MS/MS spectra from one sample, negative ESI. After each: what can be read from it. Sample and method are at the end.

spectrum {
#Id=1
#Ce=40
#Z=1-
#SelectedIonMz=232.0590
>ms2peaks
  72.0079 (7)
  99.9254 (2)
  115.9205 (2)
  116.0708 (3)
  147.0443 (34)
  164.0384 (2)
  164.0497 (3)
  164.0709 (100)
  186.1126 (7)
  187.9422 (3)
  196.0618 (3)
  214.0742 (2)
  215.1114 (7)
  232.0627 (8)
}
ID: Likely Phenylalanine, NC(Cc1ccccc1)C(=O)O (C9H11NO2, [M-H+HCOONa]-). Likely class: Carboxylic acids and derivatives. Another ion of the same compound would help confirm this. Estimated probability 0.89. Eluted at 303 s.
Peak assignments: 164.0709: C9H10NO2- loss of CHNaO2; 147.0443: C9H7O2- from *C(Cc1ccccc1)C(=O)O; 72.0079: C2H2NO2- loss of C8H9NaO2

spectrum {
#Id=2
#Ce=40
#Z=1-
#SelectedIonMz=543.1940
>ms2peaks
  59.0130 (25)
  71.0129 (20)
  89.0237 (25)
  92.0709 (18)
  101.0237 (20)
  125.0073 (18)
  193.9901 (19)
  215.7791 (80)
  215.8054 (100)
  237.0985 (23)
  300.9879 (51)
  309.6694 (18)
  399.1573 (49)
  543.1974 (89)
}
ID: Unassigned. Eluted at 303 s.

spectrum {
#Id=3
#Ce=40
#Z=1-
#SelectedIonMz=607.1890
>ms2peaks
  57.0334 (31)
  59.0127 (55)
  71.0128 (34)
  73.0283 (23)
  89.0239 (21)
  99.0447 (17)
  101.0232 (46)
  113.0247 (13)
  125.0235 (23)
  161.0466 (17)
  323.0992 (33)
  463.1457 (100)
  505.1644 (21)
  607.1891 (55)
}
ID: Unassigned. Eluted at 303 s.

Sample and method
Organism or sample type: Triticum aestivum
MS platform: Thermo Q Exactive HF-X Orbitrap
Extract: 80% methanol
Method: negative polarity, C18
Strain: Zhengmai 7698
Material: grain
Sample metadata: cultivar: ZM7698; sample source: wheat grains
Project: Comparative untargeted metabolomics analysis the wheat grains in cultivars zhengmai 7698 and zhoumai 22
